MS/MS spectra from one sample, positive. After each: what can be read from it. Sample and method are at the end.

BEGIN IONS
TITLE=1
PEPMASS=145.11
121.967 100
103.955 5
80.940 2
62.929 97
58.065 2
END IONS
Likely inorganic or metal-containing ion. Eluted at 10.8 min.

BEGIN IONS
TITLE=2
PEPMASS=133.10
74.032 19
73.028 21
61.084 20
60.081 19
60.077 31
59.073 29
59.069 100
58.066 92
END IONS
No confident formula. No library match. Eluted at 10.9 min.

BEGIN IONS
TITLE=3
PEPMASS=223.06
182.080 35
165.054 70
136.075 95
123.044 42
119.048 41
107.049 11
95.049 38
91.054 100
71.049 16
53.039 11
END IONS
Small ions: 123.044 C7H7O2+, 107.049 C7H7O+, 95.049 C6H7O+, 91.054 C7H7+, 71.049 C4H7O+, 53.039 C4H5+. Often a marker: 91.054 (benzyl or tropylium); isomers are possible. No confident formula. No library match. Eluted at 11.2 min.

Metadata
Organism: Homo sapiens
Instrument: Q Exactive
Study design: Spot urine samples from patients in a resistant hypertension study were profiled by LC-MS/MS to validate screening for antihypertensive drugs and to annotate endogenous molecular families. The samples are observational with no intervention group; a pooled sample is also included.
Extract: chloroform/methanol/water (1:3:1)
Method: pHILIC, Q Exactive, positive mode MS/MS
Clinical group: resistant hypertension patients
Smoking: NonSmoker
Material: urine
Study: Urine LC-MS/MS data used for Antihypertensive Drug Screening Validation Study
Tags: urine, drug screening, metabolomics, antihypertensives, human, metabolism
